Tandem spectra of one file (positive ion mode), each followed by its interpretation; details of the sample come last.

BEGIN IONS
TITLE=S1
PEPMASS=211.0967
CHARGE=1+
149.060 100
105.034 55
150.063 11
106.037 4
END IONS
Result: Tentatively 2-(2-Hydroxyethoxy)ethyl benzoate, O=C(OCCOCCO)c1ccccc1 or a related isomer (C11H14O4, [M+H]+). Likely class: Benzene and substituted derivatives. Confidence 0.52. RT 2.8 min.
Fragment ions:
  105.034: C7H5O+ loss of C4H10O3
  149.060: C9H9O2+ loss of C2H6O2
Structure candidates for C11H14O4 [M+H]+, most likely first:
  2-(2-Hydroxyethoxy)ethyl benzoate, O=C(OCCOCCO)c1ccccc1: 0.29
  none of these: 0.71

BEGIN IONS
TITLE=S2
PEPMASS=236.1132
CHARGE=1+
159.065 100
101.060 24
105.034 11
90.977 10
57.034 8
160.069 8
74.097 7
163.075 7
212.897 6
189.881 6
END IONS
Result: Tentatively triacetin, CC(=O)OCC(COC(C)=O)OC(C)=O or a related isomer (C9H14O6, [M+NH4]+). Confidence 0.67. RT 2.8 min.
Fragment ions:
  57.034: C3H5O+ loss of C6H13NO5
  101.060: C5H9O2+ loss of C4H9NO4
  105.034: C7H5O+ loss of C2H13NO5
  159.065: C7H11O4+ loss of C2H7NO2
Structure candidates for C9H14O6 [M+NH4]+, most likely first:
  triacetin, CC(=O)OCC(COC(C)=O)OC(C)=O: 0.42
  none of these: 0.58

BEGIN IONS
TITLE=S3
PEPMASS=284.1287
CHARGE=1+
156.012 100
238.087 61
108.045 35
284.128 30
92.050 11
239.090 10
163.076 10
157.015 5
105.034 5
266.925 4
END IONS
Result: C17H18NO3+; most likely C17H17NO3 as [M+H]+. No structure assigned. RT 2.8 min.

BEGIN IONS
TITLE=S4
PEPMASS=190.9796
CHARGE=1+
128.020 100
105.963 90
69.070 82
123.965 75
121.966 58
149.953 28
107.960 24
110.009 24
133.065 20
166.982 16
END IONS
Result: Likely inorganic or metal-containing ion. Confidence 0.80. RT 2.8 min.

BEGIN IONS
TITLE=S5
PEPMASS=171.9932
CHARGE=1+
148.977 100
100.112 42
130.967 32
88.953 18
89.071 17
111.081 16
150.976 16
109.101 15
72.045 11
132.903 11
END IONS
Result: Probably not a sample metabolite as such: iron adduct ion, FeC4H8N2O2+. This scan alone may not settle the call. Confidence 0.95. RT 3.0 min.

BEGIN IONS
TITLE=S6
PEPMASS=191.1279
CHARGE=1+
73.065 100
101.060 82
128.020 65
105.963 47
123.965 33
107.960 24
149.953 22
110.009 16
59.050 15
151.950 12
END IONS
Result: C9H19O4+; most likely C9H18O4 as [M+H]+. No structure assigned. Much of the strong signal is not assigned to this ion. RT 3.0 min.

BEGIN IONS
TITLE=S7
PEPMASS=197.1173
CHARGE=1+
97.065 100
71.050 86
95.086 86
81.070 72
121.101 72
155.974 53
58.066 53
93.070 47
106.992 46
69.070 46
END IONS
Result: C11H17O3+; most likely C11H16O3 as [M+H]+. No structure assigned. Confidence 0.72. RT 3.0 min.
Fragment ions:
  69.070: C5H9+ loss of C6H8O3
  71.050: C4H7O+ loss of C7H10O2
  81.070: C6H9+ loss of C5H8O3
  93.070: C7H9+ loss of C4H8O3
  95.086: C7H11+ loss of C4H6O3
  97.065: C6H9O+ loss of C5H8O2
  121.101: C9H13+ loss of C2H4O3

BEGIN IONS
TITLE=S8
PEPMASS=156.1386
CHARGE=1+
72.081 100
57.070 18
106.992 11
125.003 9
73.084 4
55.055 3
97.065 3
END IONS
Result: C9H18NO+; most likely C9H17NO as [M+H]+. No structure assigned. Confidence 0.80. RT 3.1 min.
Fragment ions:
  57.070: C4H9+ loss of C5H9NO
  72.081: C4H10N+ loss of C5H8O

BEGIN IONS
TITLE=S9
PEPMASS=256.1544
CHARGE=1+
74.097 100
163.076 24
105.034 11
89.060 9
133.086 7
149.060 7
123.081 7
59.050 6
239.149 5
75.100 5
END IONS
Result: Best ion formula, uncertain: C13H22NO4+. Another ion of the same compound would help confirm this. Confidence 0.68. RT 3.1 min.
Fragment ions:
  59.050: C3H7O+ loss of C10H15NO3
  89.060: C4H9O2+ loss of C9H13NO2
  105.034: C7H5O+ loss of C6H17NO3
  123.081: C8H11O+ loss of C5H11NO3
  133.086: C6H13O3+ loss of C7H9NO
  163.076: C10H11O2+ loss of C3H11NO2

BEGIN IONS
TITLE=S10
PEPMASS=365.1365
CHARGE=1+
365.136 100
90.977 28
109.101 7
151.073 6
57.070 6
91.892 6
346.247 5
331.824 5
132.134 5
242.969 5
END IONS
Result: The ion is C20H22NaO5+. Another ion of the same compound would help confirm this. RT 3.1 min.

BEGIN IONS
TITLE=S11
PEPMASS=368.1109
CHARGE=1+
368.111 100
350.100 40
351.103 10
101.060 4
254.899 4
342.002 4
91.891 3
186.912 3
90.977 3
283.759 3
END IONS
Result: C18H19NNaO6+; most likely C18H19NO6 as [M+Na]+. No structure assigned. Another ion of the same compound would help confirm this. Confidence 0.89. RT 3.2 min.
Fragment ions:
  101.060: C5H9O2+
  350.100: C18H17NNaO5+ loss of H2O
  368.111: C18H19NNaO6+ precursor

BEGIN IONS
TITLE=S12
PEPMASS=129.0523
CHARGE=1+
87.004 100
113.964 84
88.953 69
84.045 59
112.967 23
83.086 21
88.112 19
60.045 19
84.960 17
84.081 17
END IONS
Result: Mass differences fit C3H6 to 87.004. Low-mass fragments fit 84.045 C4H6NO+, 60.045 C2H6NO+. Often a marker: 84.045 (glutamate or glutamine fragment); isomers are possible. RT 3.2 min.

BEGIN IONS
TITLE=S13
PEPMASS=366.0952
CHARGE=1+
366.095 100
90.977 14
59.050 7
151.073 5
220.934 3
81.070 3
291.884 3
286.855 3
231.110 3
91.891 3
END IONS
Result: Best ion formula, uncertain: C18H17NNaO6+. Another ion of the same compound would help confirm this. RT 3.3 min.

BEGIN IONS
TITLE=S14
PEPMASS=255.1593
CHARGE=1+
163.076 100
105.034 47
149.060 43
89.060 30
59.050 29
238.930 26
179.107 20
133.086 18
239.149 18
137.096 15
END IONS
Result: Best ion formula, uncertain: C14H23O4+. Much of the strong signal is not assigned to this ion. RT 3.4 min.

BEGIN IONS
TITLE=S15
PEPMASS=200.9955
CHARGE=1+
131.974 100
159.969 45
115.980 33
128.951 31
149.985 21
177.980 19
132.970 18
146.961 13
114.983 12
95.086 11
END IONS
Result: Likely inorganic or metal-containing ion. Confidence 0.80. RT 3.4 min.

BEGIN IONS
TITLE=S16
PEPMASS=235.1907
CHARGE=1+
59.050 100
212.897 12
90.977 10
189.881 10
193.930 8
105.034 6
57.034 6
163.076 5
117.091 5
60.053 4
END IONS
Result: C12H27O4+; most likely C12H26O4 as [M+H]+. No structure assigned. Confidence 0.84. RT 3.4 min.
Fragment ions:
  57.034: C3H5O+ loss of C9H22O3
  59.050: C3H7O+ loss of C9H20O3
  117.091: C6H13O2+ loss of C6H14O2
Structure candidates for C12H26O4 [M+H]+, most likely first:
  CC(O)COC(C)COC(C)COC(C)C: 0.19
  1,1,3,3-tetraethoxy-2-methylpropane, CCOC(OCC)C(C)C(OCC)OCC: 0.13
  2-[2-(2-propoxypropoxy)propoxy]propan-1-ol, CCCOC(C)COC(C)COC(C)CO: 0.04
  CCCOC(C)COCC(C)OCC(C)O (in silico): 0.03
  none of these: 0.61

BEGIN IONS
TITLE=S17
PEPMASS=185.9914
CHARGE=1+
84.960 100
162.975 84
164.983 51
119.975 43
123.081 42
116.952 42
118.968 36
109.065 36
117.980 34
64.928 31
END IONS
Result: Likely inorganic or metal-containing ion. Confidence 0.80. RT 3.4 min.

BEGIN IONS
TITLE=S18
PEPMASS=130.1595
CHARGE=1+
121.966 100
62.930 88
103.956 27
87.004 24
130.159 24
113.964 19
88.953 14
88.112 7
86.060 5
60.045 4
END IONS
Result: Best ion formula, uncertain: C8H20N+. Much of the strong signal is not assigned to this ion. RT 3.4 min.

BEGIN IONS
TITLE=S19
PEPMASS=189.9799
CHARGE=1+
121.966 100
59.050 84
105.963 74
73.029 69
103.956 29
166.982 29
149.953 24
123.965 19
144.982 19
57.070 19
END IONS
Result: Likely inorganic or metal-containing ion. Confidence 0.80. RT 3.5 min.

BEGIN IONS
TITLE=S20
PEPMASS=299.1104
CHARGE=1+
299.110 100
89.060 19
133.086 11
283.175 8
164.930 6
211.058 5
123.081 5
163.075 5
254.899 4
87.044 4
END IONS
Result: Tentatively Triethyl citrate, CCOC(=O)CC(O)(CC(=O)OCC)C(=O)OCC (C12H20O7, [M+Na]+). This scan alone may not settle the call. Confidence 0.61. RT 3.5 min.
Fragment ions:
  87.044: C4H7O2+
  89.060: C4H9O2+
  123.081: C8H11O+ loss of C4H9NaO6
  133.086: C6H13O3+ loss of C6H7NaO4
  163.075: C10H11O2+ loss of C2H9NaO5
  211.058: C8H12NaO5+ loss of C4H8O2
  299.110: C12H20NaO7+ precursor
Structure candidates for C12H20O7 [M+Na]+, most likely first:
  Triethyl citrate, CCOC(=O)CC(O)(CC(=O)OCC)C(=O)OCC: 0.61
  none of these: 0.39

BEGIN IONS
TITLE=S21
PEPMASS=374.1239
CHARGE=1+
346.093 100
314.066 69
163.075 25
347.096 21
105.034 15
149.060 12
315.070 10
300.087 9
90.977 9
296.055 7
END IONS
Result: Best ion formula, uncertain: C19H20NO7+. Confidence 0.82. RT 3.5 min.
Fragment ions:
  105.034: C7H5O+
  149.060: C9H9O2+
  163.075: C10H11O2+
  296.055: C16H10NO5+ loss of C3H10O2
  300.087: C16H14NO5+ loss of C3H6O2
  314.066: C16H12NO6+ loss of C3H8O
  346.093: C17H16NO7+ loss of C2H4

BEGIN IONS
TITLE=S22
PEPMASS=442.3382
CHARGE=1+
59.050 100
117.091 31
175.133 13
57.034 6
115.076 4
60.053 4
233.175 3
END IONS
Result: [M+NH4]+ of C21H44O8, probably PPG (7), CC(O)COC(C)COC(C)COC(C)COC(C)COC(C)COC(C)CO. Confidence 0.86. RT 3.5 min.
Fragment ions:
  57.034: C3H5O+
  59.050: C3H7O+
  115.076: C6H11O2+
  117.091: C6H13O2+
  175.133: C9H19O3+
Structure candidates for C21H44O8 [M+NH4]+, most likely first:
  PPG (7), CC(O)COC(C)COC(C)COC(C)COC(C)COC(C)COC(C)CO: 0.86
  CC(O)COCC(C)OCC(C)OCC(C)OCC(C)OCC(C)OCC(C)O: 0.03
  none of these: 0.11

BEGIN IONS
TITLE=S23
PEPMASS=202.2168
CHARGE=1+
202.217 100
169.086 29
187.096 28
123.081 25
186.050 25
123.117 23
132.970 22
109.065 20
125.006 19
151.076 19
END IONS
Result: The ion is C12H28NO+. This scan alone may not settle the call. Much of the strong signal is not assigned to this ion. RT 3.6 min.

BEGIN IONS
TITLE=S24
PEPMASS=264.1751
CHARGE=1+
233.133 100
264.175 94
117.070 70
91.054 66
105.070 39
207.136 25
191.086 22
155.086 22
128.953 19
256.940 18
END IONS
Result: [M+H]+ of C19H21N, probably Nortriptyline, CNCCC=C1c2ccccc2CCc2ccccc21. Likely class: Dibenzocycloheptenes. Confidence 0.70. RT 3.6 min.
Fragment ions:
  91.054: C7H7+ benzyl/tropylium
  105.070: C8H9+ loss of C11H13N
  117.070: C9H9+ loss of C10H13N
  155.086: C12H11+ loss of C7H11N
  191.086: C15H11+ loss of C4H11N
  233.133: C18H17+ loss of CH5N
  264.175: C19H22N+ precursor
Structure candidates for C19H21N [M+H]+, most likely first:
  Nortriptyline, CNCCC=C1c2ccccc2CCc2ccccc21: 0.70
  none of these: 0.30

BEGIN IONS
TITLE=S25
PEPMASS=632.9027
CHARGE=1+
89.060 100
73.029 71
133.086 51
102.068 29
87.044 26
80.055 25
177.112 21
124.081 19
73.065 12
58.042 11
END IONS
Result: Low-mass fragments fit 133.086 C6H13O3+, 89.060 C4H9O2+, 87.044 C4H7O2+, 73.065 C4H9O+, 73.029 C3H5O2+. Often a marker: 133.086 (polyethylene glycol unit), 89.060 (polyethylene glycol unit); isomers are possible. RT 3.7 min.

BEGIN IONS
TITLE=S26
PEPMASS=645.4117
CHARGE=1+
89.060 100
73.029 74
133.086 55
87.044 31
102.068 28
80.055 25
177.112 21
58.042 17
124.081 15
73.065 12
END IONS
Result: Low-mass fragments fit 133.086 C6H13O3+, 89.060 C4H9O2+, 87.044 C4H7O2+, 73.065 C4H9O+, 73.029 C3H5O2+. Often a marker: 133.086 (polyethylene glycol unit), 89.060 (polyethylene glycol unit); isomers are possible. RT 3.8 min.

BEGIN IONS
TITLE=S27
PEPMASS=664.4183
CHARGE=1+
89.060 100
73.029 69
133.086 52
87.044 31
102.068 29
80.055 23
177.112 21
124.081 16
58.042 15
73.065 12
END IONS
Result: Low-mass fragments fit 133.086 C6H13O3+, 89.060 C4H9O2+, 87.044 C4H7O2+, 73.065 C4H9O+, 73.029 C3H5O2+. Often a marker: 133.086 (polyethylene glycol unit), 89.060 (polyethylene glycol unit); isomers are possible. Formula candidates: C33H63NO10P+ 0.48. RT 3.8 min.

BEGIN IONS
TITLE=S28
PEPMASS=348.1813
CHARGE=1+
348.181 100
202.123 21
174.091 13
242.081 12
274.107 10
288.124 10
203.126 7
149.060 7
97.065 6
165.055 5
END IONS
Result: Best ion formula, uncertain: C19H26NO5+. Confidence 0.51. RT 3.8 min.
Fragment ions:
  97.065: C6H9O+
  149.060: C9H9O2+ loss of C10H17NO3
  165.055: C9H9O3+ loss of C10H17NO2
  174.091: C11H12NO+ loss of C8H14O4
  202.123: C13H16NO+ loss of C6H10O4
  274.107: C15H16NO4+ loss of C4H10O
  288.124: C16H18NO4+ loss of C3H8O
  348.181: C19H26NO5+ precursor

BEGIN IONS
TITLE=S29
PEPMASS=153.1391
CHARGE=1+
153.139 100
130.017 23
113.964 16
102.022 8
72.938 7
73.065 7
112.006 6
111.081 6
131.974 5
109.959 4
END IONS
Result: Best ion formula, uncertain: C9H17N2+. Another ion of the same compound would help confirm this. RT 3.8 min.

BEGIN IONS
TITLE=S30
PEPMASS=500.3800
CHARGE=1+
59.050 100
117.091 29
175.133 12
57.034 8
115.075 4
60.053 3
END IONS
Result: [M+NH4]+ of C24H50O9, probably PPG (8), CC(O)COC(C)COC(C)COC(C)COC(C)COC(C)COC(C)COC(C)CO. Likely class: Organooxygen compounds. Confidence 0.72. RT 3.8 min.
Fragment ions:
  57.034: C3H5O+
  59.050: C3H7O+
  117.091: C6H13O2+
  175.133: C9H19O3+
Structure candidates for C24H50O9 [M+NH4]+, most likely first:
  PPG (8), CC(O)COC(C)COC(C)COC(C)COC(C)COC(C)COC(C)COC(C)CO: 0.72
  CC(O)COC(C)COC(C)COC(C)COCC(C)OCC(C)OCC(C)OCC(C)O: 0.06
  none of these: 0.22

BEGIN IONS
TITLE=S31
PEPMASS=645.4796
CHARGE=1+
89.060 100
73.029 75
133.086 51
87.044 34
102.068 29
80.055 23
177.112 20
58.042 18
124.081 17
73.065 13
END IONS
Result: Low-mass fragments fit 133.086 C6H13O3+, 89.060 C4H9O2+, 87.044 C4H7O2+, 73.065 C4H9O+, 73.029 C3H5O2+. Often a marker: 133.086 (polyethylene glycol unit), 89.060 (polyethylene glycol unit); isomers are possible. RT 3.8 min.

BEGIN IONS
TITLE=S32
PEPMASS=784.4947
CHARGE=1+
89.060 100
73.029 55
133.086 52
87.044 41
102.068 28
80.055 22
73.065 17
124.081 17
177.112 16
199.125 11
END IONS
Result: Low-mass fragments fit 133.086 C6H13O3+, 89.060 C4H9O2+, 87.044 C4H7O2+, 73.065 C4H9O+, 73.029 C3H5O2+. Often a marker: 133.086 (polyethylene glycol unit), 89.060 (polyethylene glycol unit); isomers are possible. RT 3.8 min.

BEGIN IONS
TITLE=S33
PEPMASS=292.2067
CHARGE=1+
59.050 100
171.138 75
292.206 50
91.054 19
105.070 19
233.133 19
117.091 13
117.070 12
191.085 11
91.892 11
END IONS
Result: Best ion formula, uncertain: C21H26N+. Much of the strong signal is not assigned to this ion. RT 3.8 min.

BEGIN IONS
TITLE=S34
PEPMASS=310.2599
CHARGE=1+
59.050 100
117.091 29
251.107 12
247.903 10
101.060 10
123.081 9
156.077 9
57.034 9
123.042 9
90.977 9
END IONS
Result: C15H36NO5+; most likely C15H32O5 as [M+NH4]+. No structure assigned. Likely class: Organooxygen compounds. This scan alone may not settle the call. Confidence 0.89. RT 3.8 min.
Fragment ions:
  57.034: C3H5O+
  59.050: C3H7O+
  101.060: C5H9O2+
  117.091: C6H13O2+ loss of C9H23NO3
  123.081: C8H11O+ loss of C7H25NO4
Structure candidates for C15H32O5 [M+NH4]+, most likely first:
  CC(O)COC(C)COC(C)COC(C)COC(C)C: 0.21
  2-[2-[2-(2-propoxypropoxy)propoxy]propoxy]propan-1-ol, CCCOC(C)COC(C)COC(C)COC(C)CO (in silico): 0.06
  CCCOCC(C)OCC(C)OCC(C)OCC(C)O: 0.06
  CC(C)OC(C)COC(C)COC(C)COC(C)CO: 0.04
  none of these: 0.63

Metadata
Instrument: Q Exactive
Study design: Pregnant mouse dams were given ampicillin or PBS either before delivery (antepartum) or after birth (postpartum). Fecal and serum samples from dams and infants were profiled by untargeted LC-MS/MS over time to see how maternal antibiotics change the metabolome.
Run type: pooled QC
Method: C18 positive mode DDA Q Exactive
Project: Maternal Infant Mouse Antibiotics
MassIVE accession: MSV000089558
